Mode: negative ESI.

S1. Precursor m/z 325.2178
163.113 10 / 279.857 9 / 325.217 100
Tentative composition C22H29O2-. Retention 851 s. CE 25.

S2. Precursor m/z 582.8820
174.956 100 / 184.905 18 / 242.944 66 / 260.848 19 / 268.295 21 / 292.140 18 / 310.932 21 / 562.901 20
Reads as inorganic or metal-containing ion. A better scan would help confirm this. Retention 851 s. CE 25.

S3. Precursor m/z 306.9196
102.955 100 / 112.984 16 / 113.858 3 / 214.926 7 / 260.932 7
Reads as inorganic or metal-containing ion. Retention 852 s. CE 25.

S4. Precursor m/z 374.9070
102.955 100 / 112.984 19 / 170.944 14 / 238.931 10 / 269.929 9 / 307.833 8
Likely salt cluster ion: C5H5O10ClNa5-. Retention 852 s. CE 25.

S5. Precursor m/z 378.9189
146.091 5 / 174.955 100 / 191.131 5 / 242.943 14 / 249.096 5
Reads as inorganic or metal-containing ion. Retention 853 s. CE 25.

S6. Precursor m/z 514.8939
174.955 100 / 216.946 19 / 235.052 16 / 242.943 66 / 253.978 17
Reads as inorganic or metal-containing ion. Retention 853 s. CE 25.

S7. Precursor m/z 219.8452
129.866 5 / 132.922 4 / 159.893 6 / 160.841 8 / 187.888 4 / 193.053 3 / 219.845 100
Reads as inorganic or metal-containing ion. A better scan would help confirm this. Retention 853 s. CE 25.

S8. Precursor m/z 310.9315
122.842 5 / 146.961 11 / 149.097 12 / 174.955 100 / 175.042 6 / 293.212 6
Reads as inorganic or metal-containing ion. The spectrum may be mixed. Retention 853 s. CE 25.

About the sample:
Organism: Homo sapiens
Mass spectrometer: Thermo Q Exactive Orbitrap
Preparation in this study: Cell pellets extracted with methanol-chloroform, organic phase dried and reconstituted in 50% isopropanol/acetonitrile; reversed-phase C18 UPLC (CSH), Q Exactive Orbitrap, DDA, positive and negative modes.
Medium: DMEM with 10% fetal bovine serum
Strain: RCC4
Material: renal cancer cells
Method: negative ion mode
Genotype: STBD1 knockdown (shSTBD1)
Extract: methanol-chloroform lipid extraction
Study: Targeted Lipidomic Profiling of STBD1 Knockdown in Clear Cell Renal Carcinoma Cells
